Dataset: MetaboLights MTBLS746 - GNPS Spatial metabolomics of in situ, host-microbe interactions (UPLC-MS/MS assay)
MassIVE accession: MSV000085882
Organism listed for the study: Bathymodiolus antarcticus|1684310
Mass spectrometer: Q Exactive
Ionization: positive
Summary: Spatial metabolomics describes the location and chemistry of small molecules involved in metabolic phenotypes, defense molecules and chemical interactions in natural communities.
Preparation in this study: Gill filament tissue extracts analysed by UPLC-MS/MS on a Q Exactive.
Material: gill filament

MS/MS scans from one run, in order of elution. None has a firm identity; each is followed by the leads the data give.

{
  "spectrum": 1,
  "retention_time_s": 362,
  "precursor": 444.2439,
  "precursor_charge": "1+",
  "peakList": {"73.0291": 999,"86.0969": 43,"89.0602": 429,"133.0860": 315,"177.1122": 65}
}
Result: C18H38NO11+; most likely C18H34O11 as [M+NH4]+. No structure assigned. Class: Carboxylic acids and derivatives. (p = 0.81).
Peak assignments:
- 73.0291: C3H5O2+
- 89.0602: C4H9O2+
- 133.0860: C6H13O3+
- 177.1122: C8H17O4+
Structure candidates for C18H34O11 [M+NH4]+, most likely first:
- 15% O=C(O)CCOCCOCCOCCOCCOCCOCCOCCC(=O)O
- 14% O=COCCOCCOCCOCCOCCOCCOCCOCCOC=O (in silico)
- 71% something else

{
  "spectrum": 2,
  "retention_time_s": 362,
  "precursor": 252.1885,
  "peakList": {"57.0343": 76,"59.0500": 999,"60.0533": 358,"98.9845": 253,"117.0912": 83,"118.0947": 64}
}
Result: C12H27O5+; most likely C12H26O5 as [M+H]+. No structure assigned. Class: Organooxygen compounds. What was isolated is the M+1 isotope of that ion. (p = 0.93)

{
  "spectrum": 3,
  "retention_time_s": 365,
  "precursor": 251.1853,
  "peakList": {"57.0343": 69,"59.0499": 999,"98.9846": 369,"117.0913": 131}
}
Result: [M+H]+ of C12H26O5; best candidate, uncertain: Tetrapropylene glycol, CC(O)COC(C)COC(C)COC(C)CO. Class: Organooxygen compounds. (p = 0.53).
Peak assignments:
- 57.0343: C3H5O+
- 59.0499: C3H7O+
- 117.0913: C6H13O2+
Structure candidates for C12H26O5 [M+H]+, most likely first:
- 53% Tetrapropylene glycol, CC(O)COC(C)COC(C)COC(C)CO
- 7% CC(O)COCC(C)OC(C)COCC(C)O
- 6% 1-[2-[2-(2-hydroxypropoxy)propoxy]propoxy]propan-2-ol, CC(O)COCC(C)OCC(C)OCC(C)O
- 4% 3-[3-[3-(3-hydroxypropoxy)propoxy]propoxy]propan-1-ol, OCCCOCCCOCCCOCCCO
- 30% something else

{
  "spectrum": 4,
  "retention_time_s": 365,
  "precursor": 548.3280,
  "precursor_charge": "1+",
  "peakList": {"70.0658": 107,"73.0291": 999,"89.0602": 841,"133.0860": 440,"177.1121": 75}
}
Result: C23H50NO13+; most likely C23H46O13 as [M+NH4]+. No structure assigned. Class: Carboxylic acids and derivatives. (p = 0.87).
Peak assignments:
- 73.0291: C3H5O2+
- 89.0602: C4H9O2+
- 133.0860: C6H13O3+
- 177.1121: C8H17O4+
Structure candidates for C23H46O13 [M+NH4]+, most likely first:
- 20% O=COCCOCCOCCOCCOCCOCCOCCOCCOCCOCCOCCO (in silico)
- 80% something else

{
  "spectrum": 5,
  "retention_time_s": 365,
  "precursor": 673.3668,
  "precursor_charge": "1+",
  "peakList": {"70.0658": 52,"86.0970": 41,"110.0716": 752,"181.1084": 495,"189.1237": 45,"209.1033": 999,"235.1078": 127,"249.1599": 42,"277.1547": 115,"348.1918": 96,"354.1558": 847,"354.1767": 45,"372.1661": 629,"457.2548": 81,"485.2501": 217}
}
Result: C32H49N8O8+; most likely C32H48N8O8 as [M+H]+. No structure assigned. Class: Polypeptides. (p = 0.85).
Peak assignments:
- 70.0658: C4H8N+
- 86.0970: C5H12N+
- 110.0716: C5H8N3+
- 189.1237: C8H17N2O3+
- 235.1078: C12H15N2O3+
- 249.1599: C14H21N2O2+
- 277.1547: C15H21N2O3+
- 354.1558: C17H24NO7+
- 372.1661: C17H26NO8+
- 457.2548: C22H37N2O8+
- 485.2501: C21H35N5O8+•

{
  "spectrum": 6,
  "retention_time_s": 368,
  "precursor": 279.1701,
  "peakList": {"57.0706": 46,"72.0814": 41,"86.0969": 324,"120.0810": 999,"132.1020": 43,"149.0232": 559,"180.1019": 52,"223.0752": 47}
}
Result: [M+H]+ of C15H22N2O3; a weak lead is H-Ile-Phe, CCC(C)C(N)C(=O)NC(Cc1ccccc1)C(=O)O or something close to it. Class: Carboxylic acids and derivatives. (p = 0.63).
Peak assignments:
- 57.0706: C4H9+
- 72.0814: C4H10N+
- 86.0969: C5H12N+
- 120.0810: C8H10N+
- 132.1020: C6H14NO2+
- 149.0232: C8H5O3+
- 180.1019: C10H14NO2+
Structure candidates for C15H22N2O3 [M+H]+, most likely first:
- 12% H-Leu-Phe-OH, CC(C)CC(N)C(=O)NC(Cc1ccccc1)C(=O)O
- 6% H-Phe-Leu-OH, CC(C)CC(NC(=O)C(N)Cc1ccccc1)C(=O)O
- 5% H-Ile-Phe, CCC(C)C(N)C(=O)NC(Cc1ccccc1)C(=O)O
- 3% Phenylalanylisoleucine, CCC(C)C(NC(=O)C(N)Cc1ccccc1)C(=O)O
- 74% something else

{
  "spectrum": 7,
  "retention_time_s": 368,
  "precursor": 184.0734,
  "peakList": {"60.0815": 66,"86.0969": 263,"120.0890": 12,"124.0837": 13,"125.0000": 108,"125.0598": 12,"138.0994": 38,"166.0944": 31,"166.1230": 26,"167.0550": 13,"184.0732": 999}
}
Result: Ion formula probably C5H15NO4P+. This spectrum alone may not be enough to confirm it. (p = 0.84).
Peak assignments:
- 60.0815: C3H10N+
- 86.0969: C5H12N+
- 125.0000: C2H6O4P+
- 184.0732: precursor

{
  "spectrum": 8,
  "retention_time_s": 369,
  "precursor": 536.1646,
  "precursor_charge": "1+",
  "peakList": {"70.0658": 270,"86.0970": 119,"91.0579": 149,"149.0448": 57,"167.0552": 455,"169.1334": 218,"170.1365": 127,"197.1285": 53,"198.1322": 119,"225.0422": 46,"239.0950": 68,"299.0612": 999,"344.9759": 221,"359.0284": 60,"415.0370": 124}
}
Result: Likely siloxane background ion. (p = 0.95)

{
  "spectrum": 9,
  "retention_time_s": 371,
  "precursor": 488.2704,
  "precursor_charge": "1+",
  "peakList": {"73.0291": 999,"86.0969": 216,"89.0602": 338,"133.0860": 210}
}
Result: Ion formula probably C20H42NO12+. (p = 0.59).
Peak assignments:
- 73.0291: C3H5O2+
- 89.0602: C4H9O2+
- 133.0860: C6H13O3+

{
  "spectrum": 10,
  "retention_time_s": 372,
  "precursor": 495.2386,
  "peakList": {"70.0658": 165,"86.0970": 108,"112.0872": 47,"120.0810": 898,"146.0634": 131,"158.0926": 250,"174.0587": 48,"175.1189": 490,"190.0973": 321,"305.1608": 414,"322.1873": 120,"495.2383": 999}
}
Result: C22H35N6O5S+; most likely C22H34N6O5S as [M+H]+. No structure assigned. (p = 0.77).
Peak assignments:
- 70.0658: C4H8N+
- 86.0970: C5H12N+
- 112.0872: C5H10N3+
- 120.0810: C8H10N+
- 146.0634: C6H12NOS+
- 158.0926: C6H12N3O2+
- 174.0587: C7H12NO2S+
- 175.1189: C6H15N4O2+
- 190.0973: C10H12N3O+
- 305.1608: C15H21N4O3+
- 322.1873: C15H24N5O3+
- 495.2383: precursor
Structure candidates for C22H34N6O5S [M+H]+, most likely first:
- 12% CSCCC(NC(C)=O)C(=O)NC(Cc1ccccc1)C(=O)NC(CCCNC(=N)N)C(=O)O (in silico)
- 88% something else

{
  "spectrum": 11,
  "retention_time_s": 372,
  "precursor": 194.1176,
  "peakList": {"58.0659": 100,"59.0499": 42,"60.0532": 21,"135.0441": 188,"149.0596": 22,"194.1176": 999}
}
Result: [M]+ of C11H16NO2; a weak lead is (4-carboxyphenyl)methyl-trimethylazanium, C[N+](C)(C)Cc1ccc(C(=O)O)cc1 or something close to it. (p = 0.52).
Peak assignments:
- 58.0659: C3H8N+
- 59.0499: C3H7O+
- 135.0441: C8H7O2+
- 149.0596: C9H9O2+
- 194.1176: precursor
Structure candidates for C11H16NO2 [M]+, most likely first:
- 34% (4-carboxyphenyl)methyl-trimethylazanium, C[N+](C)(C)Cc1ccc(C(=O)O)cc1
- 6% (3-carboxyphenyl)methyl-trimethylazanium, C[N+](C)(C)Cc1cccc(C(=O)O)c1
- 60% something else

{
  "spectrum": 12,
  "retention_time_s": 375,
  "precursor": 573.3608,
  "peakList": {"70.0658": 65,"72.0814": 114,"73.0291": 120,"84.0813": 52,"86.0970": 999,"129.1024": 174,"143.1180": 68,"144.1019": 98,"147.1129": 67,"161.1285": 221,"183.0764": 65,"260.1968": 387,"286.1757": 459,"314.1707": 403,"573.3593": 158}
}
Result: Ion formula probably C26H49N6O8+. (p = 0.65).
Peak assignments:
- 70.0658: C4H8N+
- 72.0814: C4H10N+
- 73.0291: C3H5O2+
- 84.0813: C5H10N+
- 86.0970: C5H12N+
- 129.1024: C6H13N2O+
- 143.1180: C7H15N2O+
- 144.1019: C7H14NO2+
- 147.1129: C6H15N2O2+
- 161.1285: C7H17N2O2+
- 183.0764: C8H11N2O3+
- 260.1968: C12H26N3O3+
- 286.1757: C11H22N6O3+•
- 314.1707: C12H22N6O4+•
- 573.3593: precursor

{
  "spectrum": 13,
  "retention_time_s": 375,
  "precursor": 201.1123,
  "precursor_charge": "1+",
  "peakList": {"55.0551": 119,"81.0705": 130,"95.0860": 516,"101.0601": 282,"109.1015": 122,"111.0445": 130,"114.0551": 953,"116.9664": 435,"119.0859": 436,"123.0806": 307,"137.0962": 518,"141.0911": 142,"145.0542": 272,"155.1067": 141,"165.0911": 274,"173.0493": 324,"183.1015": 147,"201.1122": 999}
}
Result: Composition C10H17O4+; not identified further. (p = 0.96).
Peak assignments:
- 55.0551: C4H7+
- 81.0705: C6H9+
- 95.0860: C7H11+
- 101.0601: C5H9O2+
- 109.1015: C8H13+
- 111.0445: C6H7O2+
- 119.0859: C9H11+
- 123.0806: C8H11O+
- 137.0962: C9H13O+
- 141.0911: C8H13O2+
- 155.1067: C9H15O2+
- 165.0911: C10H13O2+
- 183.1015: C10H15O3+
- 201.1122: precursor

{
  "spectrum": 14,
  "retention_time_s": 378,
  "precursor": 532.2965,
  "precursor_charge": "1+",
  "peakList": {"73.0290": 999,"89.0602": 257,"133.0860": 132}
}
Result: Ion formula probably C22H46NO13+. Class: Carboxylic acids and derivatives. A better scan would help confirm this. (p = 0.71).
Peak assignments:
- 73.0290: C3H5O2+
- 89.0602: C4H9O2+
- 133.0860: C6H13O3+
Structure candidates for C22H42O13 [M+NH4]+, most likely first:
- 11% O=C(O)CCOCCOCCOCCOCCOCCOCCOCCOCCOCCC(=O)O
- 6% O=COCCOCCOCCOCCOCCOCCOCCOCCOCCOCCOC=O (in silico)
- 83% something else

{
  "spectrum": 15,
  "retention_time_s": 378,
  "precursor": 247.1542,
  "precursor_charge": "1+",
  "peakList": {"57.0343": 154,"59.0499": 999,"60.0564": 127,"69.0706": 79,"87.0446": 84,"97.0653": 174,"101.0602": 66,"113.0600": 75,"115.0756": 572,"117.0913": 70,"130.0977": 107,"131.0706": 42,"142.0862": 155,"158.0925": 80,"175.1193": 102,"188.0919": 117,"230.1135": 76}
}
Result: C12H23O5+; most likely C12H22O5 as [M+H]+. No structure assigned. (p = 0.70).
Peak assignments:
- 57.0343: C3H5O+
- 59.0499: C3H7O+
- 69.0706: C5H9+
- 87.0446: C4H7O2+
- 97.0653: C6H9O+
- 101.0602: C5H9O2+
- 113.0600: C6H9O2+
- 115.0756: C6H11O2+
- 117.0913: C6H13O2+
- 131.0706: C6H11O3+
